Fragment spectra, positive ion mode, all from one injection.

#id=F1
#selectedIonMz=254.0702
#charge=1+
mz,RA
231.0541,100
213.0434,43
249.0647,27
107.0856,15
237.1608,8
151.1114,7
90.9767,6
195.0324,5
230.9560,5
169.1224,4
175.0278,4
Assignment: Likely metal adduct ion. (p = 0.73). RT 265 s.

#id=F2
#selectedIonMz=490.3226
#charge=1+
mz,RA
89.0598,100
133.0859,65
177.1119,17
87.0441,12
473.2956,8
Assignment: Likely COCCOCCOCCOCCOCCOCCOCCOCCOCCOCCO (C21H44O11, [M+NH4]+). (p = 0.73). RT 267 s.
Ranked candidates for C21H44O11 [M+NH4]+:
COCCOCCOCCOCCOCCOCCOCCOCCOCCOCCO (0.73)
none of these (0.27)
Assigned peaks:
473.2956 C21H45O11+ (NH3 lost)
177.1119 C8H17O4+
133.0859 C6H13O3+
89.0598 C4H9O2+
87.0441 C4H7O2+

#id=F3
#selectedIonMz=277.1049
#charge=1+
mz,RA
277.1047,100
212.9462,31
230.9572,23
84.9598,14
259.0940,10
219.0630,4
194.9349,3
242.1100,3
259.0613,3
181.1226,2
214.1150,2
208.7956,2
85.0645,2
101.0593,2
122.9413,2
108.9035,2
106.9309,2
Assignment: Likely inorganic or metal-containing ion. (p = 0.80). RT 268 s.

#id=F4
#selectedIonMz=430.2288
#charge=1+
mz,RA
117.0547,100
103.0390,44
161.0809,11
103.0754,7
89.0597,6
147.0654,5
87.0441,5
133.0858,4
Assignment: Likely COC(=O)COCCOCCOCCOCCOCCOCCOCC(=O)O (C17H32O11, [M+NH4]+). (p = 0.74). RT 270 s.
Ranked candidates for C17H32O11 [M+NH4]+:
COC(=O)COCCOCCOCCOCCOCCOCCOCC(=O)O (0.74)
none of these (0.26)
Assigned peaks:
161.0809 C7H13O4+ from *CCOCCOCC(=O)OC
147.0654 C6H11O4+
133.0858 C6H13O3+
117.0547 C5H9O3+ from *CCOCC(=O)OC
103.0754 C5H11O2+
103.0390 C4H7O3+
89.0597 C4H9O2+
87.0441 C4H7O2+

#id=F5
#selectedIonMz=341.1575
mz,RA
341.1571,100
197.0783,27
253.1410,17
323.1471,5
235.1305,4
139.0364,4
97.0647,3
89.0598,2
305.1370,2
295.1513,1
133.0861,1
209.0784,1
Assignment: Tentative composition C15H26NaO7+. (p = 0.72). RT 272 s.
Assigned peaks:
341.1571 C15H26NaO7+ (precursor)
323.1471 C15H24NaO6+ (H2O lost)
295.1513 C14H24NaO5+ (CH2O2 lost)
253.1410 C12H22NaO4+ (C3H4O3 lost)
235.1305 C12H20NaO3+
209.0784 C9H14NaO4+
197.0783 C8H14NaO4+
139.0364 C5H8NaO3+
133.0861 C6H13O3+
97.0647 C6H9O+
89.0598 C4H9O2+

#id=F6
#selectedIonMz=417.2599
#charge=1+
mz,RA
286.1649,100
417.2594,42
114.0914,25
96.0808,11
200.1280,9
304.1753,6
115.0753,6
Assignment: Ranked ion formulas (unconfirmed): C20H37N2O7+ (100% of fragment height). If C20H37N2O7+: fragment formulas: 304.1753 C14H26NO6+, 286.1649 C14H24NO5+, 200.1280 C10H18NO3+, 115.0753 C6H11O2+, 114.0914 C6H12NO+, 96.0808 C6H10N+. RT 274 s.

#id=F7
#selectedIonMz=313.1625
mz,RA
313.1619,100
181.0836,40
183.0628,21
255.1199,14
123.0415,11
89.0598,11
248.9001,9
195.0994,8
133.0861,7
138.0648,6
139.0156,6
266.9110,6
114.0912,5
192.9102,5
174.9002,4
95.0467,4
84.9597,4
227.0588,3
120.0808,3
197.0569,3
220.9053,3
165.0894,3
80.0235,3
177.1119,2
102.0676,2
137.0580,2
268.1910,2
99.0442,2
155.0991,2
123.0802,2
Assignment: C14H26NaO6+; most likely C14H26O6 as [M+Na]+. No structure assigned. (p = 0.71). RT 280 s.
Assigned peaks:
313.1619 C14H26NaO6+ (precursor)
255.1199 C11H20NaO5+ (C3H6O lost)
195.0994 C9H16NaO3+
183.0628 C7H12NaO4+
181.0836 C8H14NaO3+
177.1119 C8H17O4+
165.0894 C8H14NaO2+
137.0580 C6H10NaO2+
133.0861 C6H13O3+
123.0802 C8H11O+
123.0415 C5H8NaO2+
99.0442 C5H7O2+
95.0467 C4H8NaO+
89.0598 C4H9O2+

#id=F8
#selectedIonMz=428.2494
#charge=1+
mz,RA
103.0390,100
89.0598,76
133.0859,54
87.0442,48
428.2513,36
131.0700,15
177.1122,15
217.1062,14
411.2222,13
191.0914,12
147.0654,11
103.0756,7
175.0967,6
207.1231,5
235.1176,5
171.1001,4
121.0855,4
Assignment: C18H38NO10+; most likely C18H34O10 as [M+NH4]+. No structure assigned. (p = 0.89). RT 282 s.
Ranked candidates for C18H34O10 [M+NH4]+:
O=C1COCCOCCOCCOCCOCCOCCOCCOCCO1 (in silico) (0.19)
none of these (0.81)
Assigned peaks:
428.2513 C18H38NO10+ (precursor)
411.2222 C18H35O10+ (NH3 lost)
235.1176 C10H19O6+
217.1062 C10H17O5+
207.1231 C9H19O5+
191.0914 C8H15O5+
177.1122 C8H17O4+
175.0967 C8H15O4+
147.0654 C6H11O4+
133.0859 C6H13O3+
131.0700 C6H11O3+
121.0855 C5H13O3+
103.0756 C5H11O2+
103.0390 C4H7O3+
89.0598 C4H9O2+
87.0442 C4H7O2+

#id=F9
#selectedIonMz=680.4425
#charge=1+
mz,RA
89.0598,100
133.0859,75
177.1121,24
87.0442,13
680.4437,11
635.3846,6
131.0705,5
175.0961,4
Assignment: C30H66NO15+; most likely C30H62O15 as [M+NH4]+. No structure assigned. (p = 0.87). RT 286 s.
Ranked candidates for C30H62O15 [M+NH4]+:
CCOCCOCCOCCOCCOCCOCCOCCOCCOCCOCCOCCOCCOCCOCCO (0.43)
OCCOCCOCCOCCOCCOCCOCCCCOCCOCCOCCOCCOCCOCCOCCO (0.17)
none of these (0.40)
Assigned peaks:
680.4437 C30H66NO15+ (precursor)
635.3846 C28H59O15+ (C2H7N lost)
177.1121 C8H17O4+
175.0961 C8H15O4+
133.0859 C6H13O3+
131.0705 C6H11O3+
89.0598 C4H9O2+
87.0442 C4H7O2+

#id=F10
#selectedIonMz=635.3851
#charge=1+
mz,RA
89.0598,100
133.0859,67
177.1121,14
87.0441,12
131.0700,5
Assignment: Likely HO-PEG14-OH, OCCOCCOCCOCCOCCOCCOCCOCCOCCOCCOCCOCCOCCOCCO (C28H58O15, [M+H]+). (p = 0.83). RT 286 s.
Ranked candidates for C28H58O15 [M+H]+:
HO-PEG14-OH, OCCOCCOCCOCCOCCOCCOCCOCCOCCOCCOCCOCCOCCOCCO (0.83)
none of these (0.17)
Assigned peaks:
177.1121 C8H17O4+ from *CCOCCOCCOCCO
133.0859 C6H13O3+ from *CCOCCOCCO
131.0700 C6H11O3+
89.0598 C4H9O2+ from *CCOCCO
87.0441 C4H7O2+

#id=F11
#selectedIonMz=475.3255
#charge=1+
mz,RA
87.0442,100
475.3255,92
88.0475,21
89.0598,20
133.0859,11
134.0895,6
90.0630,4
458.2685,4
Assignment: [M+Na]+ of C24H44N4O4; best candidate, uncertain: O=C1CCCCC(=O)NCCCCCCNC(=O)CCCCC(=O)NCCCCCCN1. Another ion of the same compound would help confirm this. (p = 0.61). RT 287 s.
Assigned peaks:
475.3255 C24H44N4NaO4+ (precursor)
87.0442 C4H7O2+

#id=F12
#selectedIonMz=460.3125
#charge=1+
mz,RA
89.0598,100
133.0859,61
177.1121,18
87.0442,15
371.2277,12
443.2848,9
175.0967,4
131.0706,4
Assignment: C20H46NO10+; most likely C20H42O10 as [M+NH4]+. No structure assigned. (p = 0.87). RT 289 s.
Ranked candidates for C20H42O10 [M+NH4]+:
PEG-10EO, CCOCCOCCOCCOCCOCCOCCOCCOCCOCCO (0.32)
none of these (0.68)
Assigned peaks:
443.2848 C20H43O10+ (NH3 lost)
371.2277 C16H35O9+ (C4H11NO lost)
177.1121 C8H17O4+
175.0967 C8H15O4+
133.0859 C6H13O3+
131.0706 C6H11O3+
89.0598 C4H9O2+
87.0442 C4H7O2+

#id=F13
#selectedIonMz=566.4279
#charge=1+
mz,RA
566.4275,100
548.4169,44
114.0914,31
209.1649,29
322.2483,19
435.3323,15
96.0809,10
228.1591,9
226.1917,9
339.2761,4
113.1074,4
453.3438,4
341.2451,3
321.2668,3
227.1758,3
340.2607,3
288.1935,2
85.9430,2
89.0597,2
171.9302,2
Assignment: [M+H]+ of C30H55N5O5; best candidate, uncertain: O=C1CCCCCNC(=O)CCCCCNC(=O)CCCCCNC(=O)CCCCCNC(=O)CCCCCN1. (p = 0.58). RT 295 s.
Ranked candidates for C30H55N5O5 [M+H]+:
O=C1CCCCCNC(=O)CCCCCNC(=O)CCCCCNC(=O)CCCCCNC(=O)CCCCCN1 (0.58)
none of these (0.42)
Assigned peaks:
566.4275 C30H56N5O5+ (precursor)
548.4169 C30H54N5O4+ (H2O lost)
453.3438 C24H45N4O4+
435.3323 C24H43N4O3+
339.2761 C18H35N4O2+
322.2483 C18H32N3O2+
228.1591 C12H22NO3+
227.1758 C12H23N2O2+
226.1917 C12H24N3O+
209.1649 C12H21N2O+
114.0914 C6H12NO+
113.1074 C6H13N2+
96.0809 C6H10N+

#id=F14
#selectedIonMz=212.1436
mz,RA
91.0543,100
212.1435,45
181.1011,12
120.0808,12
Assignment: Likely dibemethine, CN(Cc1ccccc1)Cc1ccccc1 (C15H17N, [M+H]+). (p = 0.79). RT 295 s.
Ranked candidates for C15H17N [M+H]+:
dibemethine, CN(Cc1ccccc1)Cc1ccccc1 (0.79)
none of these (0.21)
Assigned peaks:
212.1435 C15H18N+ (precursor)
181.1011 C14H13+ (CH5N lost)
120.0808 C8H10N+ from *N(C)Cc1ccccc1
91.0543 C7H7+ benzyl/tropylium

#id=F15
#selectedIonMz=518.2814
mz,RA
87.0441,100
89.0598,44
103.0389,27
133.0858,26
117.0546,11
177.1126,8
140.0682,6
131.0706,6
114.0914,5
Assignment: C21H44NO13+; most likely C21H40O13 as [M+NH4]+. No structure assigned. (p = 0.76). RT 297 s.
Ranked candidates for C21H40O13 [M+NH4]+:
COC(=O)COCCOCCOCCOCCOCCOCCOCCOCCOCC(=O)O (0.22)
C=CC(=O)OCOCOCOCOCCOCCOCCOCCOCCOCCOCCO (0.04)
none of these (0.74)
Assigned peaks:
177.1126 C8H17O4+
133.0858 C6H13O3+
131.0706 C6H11O3+
117.0546 C5H9O3+
103.0389 C4H7O3+
89.0598 C4H9O2+
87.0441 C4H7O2+

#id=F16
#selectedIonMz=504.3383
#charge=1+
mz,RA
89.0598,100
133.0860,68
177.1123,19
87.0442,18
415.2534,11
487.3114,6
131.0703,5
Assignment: Tentatively OCCOCCOCCOCCOCCCCOCCOCCOCCOCCOCCO or a related isomer (C22H46O11, [M+NH4]+). (p = 0.52). RT 298 s.
Ranked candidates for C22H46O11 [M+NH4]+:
CCOCCOCCOCCOCCOCCOCCOCCOCCOCCOCCO (0.30)
OCCOCCOCCOCCOCCCCOCCOCCOCCOCCOCCO (0.03)
none of these (0.67)
Assigned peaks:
487.3114 C22H47O11+ (NH3 lost)
415.2534 C18H39O10+ (C4H11NO lost)
177.1123 C8H17O4+
133.0860 C6H13O3+
131.0703 C6H11O3+
89.0598 C4H9O2+
87.0442 C4H7O2+

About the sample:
Acquired on: Q Exactive
Study design: Non-targeted metabolomics of dissolved organic matter extracted from seawater of a Patagonian fjord. Samples were taken at several stations and depths.
Sample: run type: blank
Project: DOM - Patagonia Fjord
Accession: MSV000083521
